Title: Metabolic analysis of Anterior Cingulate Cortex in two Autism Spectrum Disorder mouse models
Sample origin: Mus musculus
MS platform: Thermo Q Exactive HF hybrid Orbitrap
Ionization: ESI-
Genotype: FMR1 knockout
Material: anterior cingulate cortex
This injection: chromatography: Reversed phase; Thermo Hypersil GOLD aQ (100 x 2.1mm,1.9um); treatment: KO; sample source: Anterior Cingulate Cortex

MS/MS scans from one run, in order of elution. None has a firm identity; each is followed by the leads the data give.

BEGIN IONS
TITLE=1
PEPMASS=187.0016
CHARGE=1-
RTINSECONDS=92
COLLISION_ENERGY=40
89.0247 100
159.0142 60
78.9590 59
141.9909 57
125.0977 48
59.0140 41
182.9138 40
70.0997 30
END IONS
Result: Ion formula probably C3H8O7P-. This scan alone may not settle the call. Much of the strong signal is not assigned to this ion.

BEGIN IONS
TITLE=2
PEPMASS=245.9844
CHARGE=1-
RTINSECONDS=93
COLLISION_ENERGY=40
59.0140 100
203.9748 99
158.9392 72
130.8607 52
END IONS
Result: Reads as inorganic or metal-containing ion. Estimated probability 0.65.

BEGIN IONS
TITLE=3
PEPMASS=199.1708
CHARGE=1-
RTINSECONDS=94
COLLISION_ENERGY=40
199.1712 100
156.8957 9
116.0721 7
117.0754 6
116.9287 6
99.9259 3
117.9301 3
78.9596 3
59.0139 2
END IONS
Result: The ion is C12H23O2-.

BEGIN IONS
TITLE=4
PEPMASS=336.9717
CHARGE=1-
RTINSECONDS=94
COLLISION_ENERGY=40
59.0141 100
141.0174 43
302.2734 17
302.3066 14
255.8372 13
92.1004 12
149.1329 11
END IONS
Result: Probably not a sample metabolite as such: salt cluster ion, C8H12O8NaK2-. This scan alone may not settle the call. Estimated probability 0.81.

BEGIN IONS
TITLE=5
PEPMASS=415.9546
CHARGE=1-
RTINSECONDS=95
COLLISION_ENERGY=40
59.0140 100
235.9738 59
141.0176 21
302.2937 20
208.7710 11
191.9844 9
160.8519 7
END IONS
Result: Probably not a sample metabolite as such: salt cluster ion, C8H14NO10PNaK2-. Estimated probability 0.92.

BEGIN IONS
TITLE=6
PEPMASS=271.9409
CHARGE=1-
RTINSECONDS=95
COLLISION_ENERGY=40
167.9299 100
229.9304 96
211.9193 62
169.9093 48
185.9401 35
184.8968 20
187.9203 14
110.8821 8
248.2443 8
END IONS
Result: Reads as inorganic or metal-containing ion. Estimated probability 0.80.

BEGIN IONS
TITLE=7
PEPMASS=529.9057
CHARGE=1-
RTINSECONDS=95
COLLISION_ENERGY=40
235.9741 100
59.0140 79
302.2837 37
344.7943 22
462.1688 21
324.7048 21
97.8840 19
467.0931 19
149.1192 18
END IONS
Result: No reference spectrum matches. Formula: undetermined.

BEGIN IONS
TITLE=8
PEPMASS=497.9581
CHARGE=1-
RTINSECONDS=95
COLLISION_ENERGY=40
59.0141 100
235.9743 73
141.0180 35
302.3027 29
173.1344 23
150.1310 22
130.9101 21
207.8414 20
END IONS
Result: Probably not a sample metabolite as such: salt cluster ion, C10H17NO12PNa2K2-. Estimated probability 0.69.

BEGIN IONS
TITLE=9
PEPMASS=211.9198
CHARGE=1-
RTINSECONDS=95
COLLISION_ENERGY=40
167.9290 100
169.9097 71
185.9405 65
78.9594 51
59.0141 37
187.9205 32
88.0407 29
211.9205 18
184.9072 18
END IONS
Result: Reads as inorganic or metal-containing ion. Estimated probability 0.80.

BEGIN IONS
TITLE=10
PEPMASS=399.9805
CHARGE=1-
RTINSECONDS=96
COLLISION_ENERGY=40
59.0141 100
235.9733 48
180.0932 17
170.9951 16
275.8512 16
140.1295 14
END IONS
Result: Probably not a sample metabolite as such: salt cluster ion, C8H14NO10PNa2K-. This scan alone may not settle the call. Estimated probability 0.81.

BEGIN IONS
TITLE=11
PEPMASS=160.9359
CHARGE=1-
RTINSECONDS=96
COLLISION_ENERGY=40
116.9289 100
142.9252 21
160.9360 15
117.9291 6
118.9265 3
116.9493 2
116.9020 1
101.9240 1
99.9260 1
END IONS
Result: Reads as inorganic or metal-containing ion. Estimated probability 0.80.

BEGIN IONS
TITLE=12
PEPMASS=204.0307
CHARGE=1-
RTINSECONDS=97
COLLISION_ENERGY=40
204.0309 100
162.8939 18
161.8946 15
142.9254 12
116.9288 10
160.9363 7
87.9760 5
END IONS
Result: Reads as inorganic or metal-containing ion. Estimated probability 0.80.

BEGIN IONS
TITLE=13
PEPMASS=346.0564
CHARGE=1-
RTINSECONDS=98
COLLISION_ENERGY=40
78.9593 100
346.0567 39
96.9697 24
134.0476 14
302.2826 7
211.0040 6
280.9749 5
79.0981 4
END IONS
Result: [M-H]- of C10H14N5O7P, probably adenosine 5'-monophosphate, Nc1ncnc2c1ncn2C1OC(COP(=O)(O)O)C(O)C1O. Likely class: Purine nucleotides. Estimated probability 0.85.
Assigned peaks: 78.9593 O3P- metaphosphate; 96.9697 H2O4P- dihydrogen phosphate; 134.0476 C5H4N5- deprotonated adenine; 211.0040 C6H4N4O3P-; 346.0567 precursor
Structure candidates for C10H14N5O7P [M-H]-, most likely first: adenosine 5'-monophosphate, Nc1ncnc2c1ncn2C1OC(COP(=O)(O)O)C(O)C1O 85%; not listed 15%

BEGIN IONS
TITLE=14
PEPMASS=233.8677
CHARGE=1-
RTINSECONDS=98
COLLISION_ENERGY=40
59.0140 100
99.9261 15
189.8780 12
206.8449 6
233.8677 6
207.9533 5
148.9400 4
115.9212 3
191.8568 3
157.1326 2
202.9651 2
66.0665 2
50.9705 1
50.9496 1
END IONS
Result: Reads as inorganic or metal-containing ion. Estimated probability 0.80.

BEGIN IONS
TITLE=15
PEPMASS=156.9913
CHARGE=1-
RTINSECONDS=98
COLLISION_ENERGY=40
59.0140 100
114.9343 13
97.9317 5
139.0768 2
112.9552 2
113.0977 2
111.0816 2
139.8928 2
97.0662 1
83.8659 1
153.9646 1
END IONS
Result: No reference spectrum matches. Formula: undetermined. Precursor loses H3PO4 to 59.0140.

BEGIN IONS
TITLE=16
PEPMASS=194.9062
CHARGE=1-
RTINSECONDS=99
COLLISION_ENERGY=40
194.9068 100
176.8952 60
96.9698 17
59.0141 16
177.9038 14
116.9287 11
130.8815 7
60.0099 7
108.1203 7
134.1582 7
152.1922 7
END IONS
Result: Reads as inorganic or metal-containing ion. Estimated probability 0.80.

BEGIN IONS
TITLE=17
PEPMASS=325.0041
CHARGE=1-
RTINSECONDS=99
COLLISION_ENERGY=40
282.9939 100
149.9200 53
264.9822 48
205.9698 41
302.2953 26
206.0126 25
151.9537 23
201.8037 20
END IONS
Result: Reads as inorganic or metal-containing ion. Estimated probability 0.80.

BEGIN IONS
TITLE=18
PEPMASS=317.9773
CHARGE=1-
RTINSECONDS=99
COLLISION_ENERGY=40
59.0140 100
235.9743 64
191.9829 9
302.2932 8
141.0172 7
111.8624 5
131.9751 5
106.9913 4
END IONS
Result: Probably not a sample metabolite as such: salt cluster ion, C6H11NO8PNaK-. This scan alone may not settle the call. Estimated probability 0.93.

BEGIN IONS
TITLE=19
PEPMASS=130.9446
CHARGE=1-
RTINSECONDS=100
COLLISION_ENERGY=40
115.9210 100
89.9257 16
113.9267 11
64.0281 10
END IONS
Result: Reads as inorganic or metal-containing ion. This scan alone may not settle the call. Estimated probability 0.78.
